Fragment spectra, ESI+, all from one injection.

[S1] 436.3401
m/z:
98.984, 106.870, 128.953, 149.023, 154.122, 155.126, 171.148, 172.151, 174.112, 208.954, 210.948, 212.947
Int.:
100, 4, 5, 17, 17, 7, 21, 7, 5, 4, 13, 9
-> Tentative composition C26H46NO4+. This scan alone may not settle the call. Some main peaks are unassigned, so the spectrum may be mixed. Retention time: 2163 s.

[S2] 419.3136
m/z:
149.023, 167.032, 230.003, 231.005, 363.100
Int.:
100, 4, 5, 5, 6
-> Ion C26H43O4+, likely [M+H]+ of C26H42O4; structure open. Likely class: Benzene and substituted derivatives. Confidence 0.70. Retention time: 2165 s.
Peak formulas, by exact mass: m/z 149.023 C8H5O3+
Structure candidates for C26H42O4 [M+H]+, most likely first: Diisononyl phthalate, CC(C)CCCCCCOC(=O)c1ccccc1C(=O)OCCCCCCC(C)C, p=30%; Dinonyl phthalate, CCCCCCCCCOC(=O)c1ccccc1C(=O)OCCCCCCCCC, p=5%; Octyl decyl phthalate, CCCCCCCCCCOC(=O)c1ccccc1C(=O)OCCCCCCCC, p=5%; none of these, p=60%

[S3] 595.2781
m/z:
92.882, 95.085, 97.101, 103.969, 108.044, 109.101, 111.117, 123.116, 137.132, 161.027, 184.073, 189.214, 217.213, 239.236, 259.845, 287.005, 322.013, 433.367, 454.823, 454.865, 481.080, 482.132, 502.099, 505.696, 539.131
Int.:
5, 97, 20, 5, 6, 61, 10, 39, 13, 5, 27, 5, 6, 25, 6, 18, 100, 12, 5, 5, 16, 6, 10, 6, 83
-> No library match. No formula scored well. Low-mass fragments fit 137.132 C10H17+, 123.116 C9H15+, 111.117 C8H15+, 109.101 C8H13+, 108.044 C6H6NO+, 97.101 C7H13+, 95.085 C7H11+. Retention time: 2168 s.

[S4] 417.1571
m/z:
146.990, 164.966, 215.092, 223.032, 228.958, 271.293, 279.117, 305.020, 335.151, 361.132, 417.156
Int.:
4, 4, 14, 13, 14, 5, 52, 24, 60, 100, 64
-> Tentative composition C19H31O6P2+. This scan alone may not settle the call. Retention time: 2171 s.

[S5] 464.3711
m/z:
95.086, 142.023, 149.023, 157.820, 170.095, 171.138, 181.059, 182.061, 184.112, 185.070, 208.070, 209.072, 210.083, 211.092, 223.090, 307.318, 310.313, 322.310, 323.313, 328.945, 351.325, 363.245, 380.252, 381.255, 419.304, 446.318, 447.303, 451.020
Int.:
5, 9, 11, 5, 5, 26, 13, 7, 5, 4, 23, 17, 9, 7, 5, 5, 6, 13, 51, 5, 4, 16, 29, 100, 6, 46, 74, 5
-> Composition C28H50NO4+; not identified further. This scan alone may not settle the call. Some main peaks are unassigned, so the spectrum may be mixed. Retention time: 2171 s.

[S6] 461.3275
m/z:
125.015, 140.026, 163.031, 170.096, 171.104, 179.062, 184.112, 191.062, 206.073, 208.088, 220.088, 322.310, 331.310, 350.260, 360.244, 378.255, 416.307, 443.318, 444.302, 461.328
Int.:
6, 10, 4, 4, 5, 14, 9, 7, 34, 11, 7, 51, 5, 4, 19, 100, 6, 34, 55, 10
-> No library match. Tentative formulas, best first: C28H46ClN2O+ (score 0.55, explains 100%). If right, neutral C28H45ClN2O, [M+H]+. If C28H46ClN2O+: assigned ions: 444.302 C28H43ClNO+, 443.318 C28H44ClN2+, 416.307 C27H43ClN+, 378.255 C23H37ClNO+, 360.244 C23H35ClN+, 350.260 C22H37ClN+, 322.310 C21H40NO+, 220.088 C13H15ClN+, 208.088 C12H15ClN+, 206.073 C12H13ClN+, 191.062 C12H12Cl+, 184.112 C13H14N+, 179.062 C11H12Cl+, 170.096 C12H12N+, 163.031 C10H8Cl+, 140.026 C7H7ClN+, 125.015 C7H6Cl+. Mass differences fit NH3 to 444.302, H2O to 443.318. Retention time: 2180 s.

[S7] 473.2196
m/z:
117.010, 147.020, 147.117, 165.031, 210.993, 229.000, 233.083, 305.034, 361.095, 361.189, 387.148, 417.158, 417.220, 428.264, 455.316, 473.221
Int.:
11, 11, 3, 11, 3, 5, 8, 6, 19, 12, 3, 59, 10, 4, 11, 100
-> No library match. No formula scored well. Mass differences fit C4H8 to 417.158. Low-mass fragments fit 147.117 C11H15+. Retention time: 2181 s.

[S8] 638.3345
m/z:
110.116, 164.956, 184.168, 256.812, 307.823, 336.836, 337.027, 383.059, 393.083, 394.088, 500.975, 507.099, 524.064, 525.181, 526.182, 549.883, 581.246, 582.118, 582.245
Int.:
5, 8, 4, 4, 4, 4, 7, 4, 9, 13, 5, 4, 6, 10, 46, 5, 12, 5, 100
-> Tentative composition C33H54NO7P2+. This ion alone may not settle the call. Some main peaks are unassigned, so the spectrum may be mixed. Retention time: 2187 s.

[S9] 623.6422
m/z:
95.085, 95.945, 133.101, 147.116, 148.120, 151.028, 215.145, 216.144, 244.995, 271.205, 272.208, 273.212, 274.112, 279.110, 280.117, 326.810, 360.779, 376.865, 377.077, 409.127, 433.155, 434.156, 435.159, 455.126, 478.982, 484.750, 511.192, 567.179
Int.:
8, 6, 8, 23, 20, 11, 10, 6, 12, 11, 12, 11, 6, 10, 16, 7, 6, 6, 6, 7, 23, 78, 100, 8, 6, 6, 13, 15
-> Tentative composition C40H83N2O2+. This scan alone may not settle the call. Retention time: 2194 s.

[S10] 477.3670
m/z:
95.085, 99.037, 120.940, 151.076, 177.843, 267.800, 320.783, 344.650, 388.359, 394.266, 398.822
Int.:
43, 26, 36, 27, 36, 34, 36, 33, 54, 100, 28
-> Tentative composition C28H49N2O4+. This scan alone may not settle the call. Retention time: 2202 s.

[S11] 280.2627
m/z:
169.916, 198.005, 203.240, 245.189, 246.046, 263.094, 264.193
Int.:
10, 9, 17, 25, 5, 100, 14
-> Composition C18H34NO+; not identified further. This scan alone may not settle the call. Some main peaks are unassigned, so the spectrum may be mixed. Retention time: 2206 s.

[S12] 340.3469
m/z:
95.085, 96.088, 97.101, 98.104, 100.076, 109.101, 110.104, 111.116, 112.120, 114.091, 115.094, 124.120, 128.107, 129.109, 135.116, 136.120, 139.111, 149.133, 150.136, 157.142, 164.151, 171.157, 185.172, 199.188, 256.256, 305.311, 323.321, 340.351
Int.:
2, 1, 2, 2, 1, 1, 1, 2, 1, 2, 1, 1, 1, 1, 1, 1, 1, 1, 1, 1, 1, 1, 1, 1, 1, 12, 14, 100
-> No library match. No formula scored well. Mass differences fit NH3 to 323.321, H2O + NH3 to 305.311. Low-mass fragments fit 135.116 C10H15+, 128.107 C7H14NO+, 114.091 C6H12NO+, 111.116 C8H15+, 109.101 C8H13+, 100.076 C5H10NO+, 97.101 C7H13+, 95.085 C7H11+. Retention time: 2208 s.

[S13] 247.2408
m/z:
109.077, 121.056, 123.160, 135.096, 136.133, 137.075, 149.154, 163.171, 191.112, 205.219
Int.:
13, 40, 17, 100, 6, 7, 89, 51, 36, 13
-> Composition C18H31+; not identified further. This scan alone may not settle the call. Some main peaks are unassigned, so the spectrum may be mixed. Retention time: 2219 s.

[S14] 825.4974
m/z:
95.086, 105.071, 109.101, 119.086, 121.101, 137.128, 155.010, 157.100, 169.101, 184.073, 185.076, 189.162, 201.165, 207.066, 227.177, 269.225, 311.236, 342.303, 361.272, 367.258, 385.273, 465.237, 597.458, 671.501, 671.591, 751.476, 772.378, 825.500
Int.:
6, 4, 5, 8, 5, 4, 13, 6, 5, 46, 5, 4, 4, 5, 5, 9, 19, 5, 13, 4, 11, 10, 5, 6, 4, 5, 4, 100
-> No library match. No formula scored well. Low-mass fragments fit 169.101 C13H13+, 157.100 C12H13+, 121.101 C9H13+, 119.086 C9H11+, 109.101 C8H13+, 95.086 C7H11+. Retention time: 2243 s.

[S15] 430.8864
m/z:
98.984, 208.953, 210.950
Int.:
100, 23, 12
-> Likely inorganic or metal-containing ion. Confidence 0.80. Retention time: 2246 s.

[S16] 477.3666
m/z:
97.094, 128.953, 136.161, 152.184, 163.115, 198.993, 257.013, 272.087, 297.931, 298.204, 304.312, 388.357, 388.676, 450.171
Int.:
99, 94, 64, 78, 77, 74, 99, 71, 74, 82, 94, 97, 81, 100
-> Tentative composition C28H49N2O4+. This scan alone may not settle the call. Retention time: 2263 s.

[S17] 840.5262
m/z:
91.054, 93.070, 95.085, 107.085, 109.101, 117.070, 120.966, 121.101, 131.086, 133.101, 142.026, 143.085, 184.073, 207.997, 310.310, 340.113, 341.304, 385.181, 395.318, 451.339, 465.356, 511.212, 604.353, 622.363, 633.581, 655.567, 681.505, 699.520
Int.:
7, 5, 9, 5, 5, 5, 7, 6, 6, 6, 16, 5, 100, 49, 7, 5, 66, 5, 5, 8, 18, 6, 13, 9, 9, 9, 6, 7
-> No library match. No formula scored well. Low-mass fragments fit 133.101 C10H13+, 131.086 C10H11+, 121.101 C9H13+, 109.101 C8H13+, 95.085 C7H11+, 93.070 C7H9+, 91.054 C7H7+. Retention time: 2271 s.

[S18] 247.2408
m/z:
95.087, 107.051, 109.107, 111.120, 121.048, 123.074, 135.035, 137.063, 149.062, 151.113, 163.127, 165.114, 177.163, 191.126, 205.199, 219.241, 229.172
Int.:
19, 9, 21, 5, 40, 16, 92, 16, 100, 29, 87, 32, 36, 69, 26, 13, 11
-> Composition C18H31+; not identified further. This scan alone may not settle the call. Some main peaks are unassigned, so the spectrum may be mixed. Retention time: 2280 s.

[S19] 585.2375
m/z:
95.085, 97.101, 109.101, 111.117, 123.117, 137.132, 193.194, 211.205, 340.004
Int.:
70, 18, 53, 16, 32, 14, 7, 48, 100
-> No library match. No formula scored well. Low-mass fragments fit 137.132 C10H17+, 123.117 C9H15+, 111.117 C8H15+, 109.101 C8H13+, 97.101 C7H13+, 95.085 C7H11+. Retention time: 2286 s.

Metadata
Organism: Mus musculus
MS platform: LTQ Orbitrap Velos
Time: 2 days
Treatment: West Nile virus E218A mutant
Method: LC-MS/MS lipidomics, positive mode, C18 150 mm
Strain: C57BL/6J
Extract: MPLEx chloroform/methanol, lipid phase
Material: brain cortex
Data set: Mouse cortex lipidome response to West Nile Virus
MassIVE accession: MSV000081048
